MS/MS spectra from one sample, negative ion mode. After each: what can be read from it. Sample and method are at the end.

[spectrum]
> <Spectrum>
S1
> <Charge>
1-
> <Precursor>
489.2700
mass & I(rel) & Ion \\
59.0138 & 100 & C2H3O2- \\
111.8568 & 42 &  \\
87.0092 & 34 & C3H3O3- \\
84.0145 & 33 &  \\
130.9175 & 33 &  \\
258.1702 & 30 &  \\
83.0131 & 29 & C4H3O2- \\
-> Ion formula probably C24H41O10-. This scan alone may not settle the call. Confidence 0.83. The spectrum may be mixed. tR 568 s. Energy setting: 30.

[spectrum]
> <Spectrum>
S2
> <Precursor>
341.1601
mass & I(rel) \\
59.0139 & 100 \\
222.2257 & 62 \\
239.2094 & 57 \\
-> Ion formula probably C17H25O7-. The spectrum may be mixed. tR 569 s. Energy setting: 30.

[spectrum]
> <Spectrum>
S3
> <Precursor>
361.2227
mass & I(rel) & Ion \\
59.0138 & 100 & C2H3O2- \\
113.0609 & 21 & C6H9O2- \\
214.1369 & 20 & C15H18O-• \\
76.9687 & 18 &  \\
73.8994 & 17 &  \\
222.0750 & 16 &  \\
-> Ion formula probably C18H33O7-. Confidence 0.67. The spectrum may be mixed. tR 569 s. Energy setting: 30.

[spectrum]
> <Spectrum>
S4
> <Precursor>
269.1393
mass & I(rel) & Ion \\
72.9930 & 100 & C2HO3- \\
71.0007 & 66 &  \\
-> Ion formula probably C14H21O5-. This scan alone may not settle the call. Confidence 0.88. The spectrum may be mixed. tR 569 s. Energy setting: 30.

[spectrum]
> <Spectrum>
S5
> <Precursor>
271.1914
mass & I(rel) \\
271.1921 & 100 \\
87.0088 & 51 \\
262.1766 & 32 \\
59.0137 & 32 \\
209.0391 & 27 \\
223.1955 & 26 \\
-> Ion formula probably C15H27O4-. The spectrum may be mixed. tR 569 s. Energy setting: 30.

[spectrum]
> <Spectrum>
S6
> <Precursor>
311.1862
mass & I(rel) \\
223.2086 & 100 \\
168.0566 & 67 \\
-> Ion formula C17H27O5-; adduct and structure open. This scan alone may not settle the call. The spectrum may be mixed. tR 569 s. Energy setting: 30.

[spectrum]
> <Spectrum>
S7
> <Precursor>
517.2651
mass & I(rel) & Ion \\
59.0139 & 100 & C2H3O2- \\
97.0659 & 65 & C6H9O- \\
180.0302 & 46 &  \\
123.0809 & 44 & C8H11O- \\
96.9689 & 41 &  \\
-> Ion formula probably C25H41O11-. This ion alone may not settle the call. Confidence 0.71. The spectrum may be mixed. tR 569 s. Energy setting: 30.

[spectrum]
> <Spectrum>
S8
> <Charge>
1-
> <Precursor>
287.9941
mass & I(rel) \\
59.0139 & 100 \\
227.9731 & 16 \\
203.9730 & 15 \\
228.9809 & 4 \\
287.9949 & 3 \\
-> Neutral losses: C2H4O2 to 227.9731. Formula candidates: C8H8N3O5P2- 0.68; C6H11NO8PS- 0.15. Top candidate: [M-H]- of C8H9N3O5P2. Under C8H8N3O5P2-: peaks explained: 227.9731 C6H4N3O3P2-, 203.9730 C4H4N3O3P2-, 59.0139 C2H3O2-. tR 569 s. Energy setting: 30.

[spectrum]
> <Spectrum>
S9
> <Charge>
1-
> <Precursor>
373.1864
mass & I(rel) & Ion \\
59.0138 & 100 & C2H3O2- \\
87.0085 & 31 & C3H3O3- \\
373.1880 & 25 & C18H29O8- (precursor) \\
113.0605 & 22 & C6H9O2- \\
161.9595 & 20 &  \\
112.9772 & 18 &  \\
115.0502 & 17 &  \\
345.9409 & 17 &  \\
274.9404 & 15 &  \\
-> Ion formula C18H29O8-; adduct and structure open. This scan alone may not settle the call. Confidence 0.96. tR 569 s. Energy setting: 30.

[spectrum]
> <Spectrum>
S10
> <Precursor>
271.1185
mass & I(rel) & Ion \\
271.1197 & 100 & C13H19O6- (precursor) \\
59.0138 & 54 & C2H3O2- \\
227.1301 & 27 &  \\
57.0345 & 24 & C3H5O- \\
87.0086 & 23 & C3H3O3- \\
-> Ion formula probably C13H19O6-. Confidence 0.78. The spectrum may be mixed. tR 569 s. Energy setting: 30.

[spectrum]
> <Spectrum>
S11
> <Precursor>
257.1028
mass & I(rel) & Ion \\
257.1031 & 100 & C12H17O6- (precursor) \\
153.0929 & 43 & C9H13O2- \\
87.0090 & 37 & C3H3O3- \\
57.0346 & 29 & C3H5O- \\
60.0439 & 25 &  \\
-> Ion formula C12H17O6-; adduct and structure open. This scan alone may not settle the call. Confidence 0.97. The spectrum may be mixed. tR 570 s. Energy setting: 30.

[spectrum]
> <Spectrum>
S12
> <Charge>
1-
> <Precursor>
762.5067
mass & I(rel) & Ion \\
303.2339 & 100 & C20H31O2- \\
295.2282 & 98 & C18H31O3- \\
279.2343 & 51 &  \\
762.5054 & 20 & C43H73NO8P- (precursor) \\
466.3343 & 18 &  \\
448.3232 & 16 & C30H42NO2- \\
301.2183 & 15 & C20H29O2- \\
515.5558 & 13 &  \\
-> Likely formula C43H74NO8P ([M-H]-, ion C43H73NO8P-). Confidence 0.89. tR 570 s. Energy setting: 30.

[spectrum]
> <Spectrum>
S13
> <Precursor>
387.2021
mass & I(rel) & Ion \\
59.0139 & 100 & C2H3O2- \\
387.2054 & 35 & C19H31O8- (precursor) \\
264.0032 & 30 &  \\
113.0608 & 29 & C6H9O2- \\
57.0346 & 28 & C3H5O- \\
82.0188 & 26 &  \\
86.9988 & 26 &  \\
-> Ion formula probably C19H31O8-. Confidence 0.52. The spectrum may be mixed. tR 570 s. Energy setting: 30.

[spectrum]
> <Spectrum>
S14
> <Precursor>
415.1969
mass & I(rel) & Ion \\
59.0139 & 100 & C2H3O2- \\
87.0087 & 32 & C3H3O3- \\
97.0666 & 15 & C6H9O- \\
396.0306 & 15 &  \\
54.9861 & 15 &  \\
-> Ion formula probably C20H31O9-. Confidence 0.89. The spectrum may be mixed. tR 570 s. Energy setting: 30.

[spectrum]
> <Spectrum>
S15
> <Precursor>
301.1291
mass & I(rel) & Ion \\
59.0137 & 100 & C2H3O2- \\
301.1265 & 21 & C14H21O7- (precursor) \\
129.0555 & 18 & C6H9O3- \\
261.0628 & 17 &  \\
61.0896 & 17 &  \\
113.9348 & 16 &  \\
-> Ion formula probably C14H21O7-. Confidence 0.87. The spectrum may be mixed. tR 570 s. Energy setting: 30.

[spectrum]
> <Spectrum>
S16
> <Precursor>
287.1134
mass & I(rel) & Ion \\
59.0138 & 100 & C2H3O2- \\
227.9737 & 13 &  \\
287.1129 & 10 & C13H19O7- (precursor) \\
87.0090 & 8 & C3H3O3- \\
203.9720 & 7 &  \\
-> Ion formula probably C13H19O7-. Confidence 0.56. The spectrum may be mixed. tR 570 s. Energy setting: 30.

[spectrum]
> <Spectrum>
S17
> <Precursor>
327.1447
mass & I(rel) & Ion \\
59.0138 & 100 & C2H3O2- \\
327.1474 & 76 & C16H23O7- (precursor) \\
309.2432 & 65 &  \\
-> Ion formula C16H23O7-; adduct and structure open. This scan alone may not settle the call. Confidence 0.96. The spectrum may be mixed. tR 570 s. Energy setting: 30.

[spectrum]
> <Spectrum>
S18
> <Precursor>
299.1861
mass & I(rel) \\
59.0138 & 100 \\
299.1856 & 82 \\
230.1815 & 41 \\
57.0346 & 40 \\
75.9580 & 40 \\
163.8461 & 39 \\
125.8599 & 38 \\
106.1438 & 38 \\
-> Ion formula probably C16H27O5-. The spectrum may be mixed. tR 570 s. Energy setting: 30.

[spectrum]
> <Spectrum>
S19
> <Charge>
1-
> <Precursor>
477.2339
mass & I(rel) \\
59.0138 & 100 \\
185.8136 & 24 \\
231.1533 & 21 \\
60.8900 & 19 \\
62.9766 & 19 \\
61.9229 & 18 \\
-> Ion formula probably C22H37O11-. This scan alone may not settle the call. Much of the strong signal is not assigned to this ion. The spectrum may be mixed. tR 570 s. Energy setting: 30.

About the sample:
Sample origin: Caenorhabditis elegans
Mass spectrometer: Thermo Orbitrap ID-X Tribrid
Sample metadata: material: whole worms (day 1 adults); time: day 1 adult; medium: NGM plates with OP50, 51 mM NaCl; genotype: osm-8(dr170) ptr-23(dr180) double mutant; method: negative mode lipidomics, C18; sample source: C.Elegans tissue
Study: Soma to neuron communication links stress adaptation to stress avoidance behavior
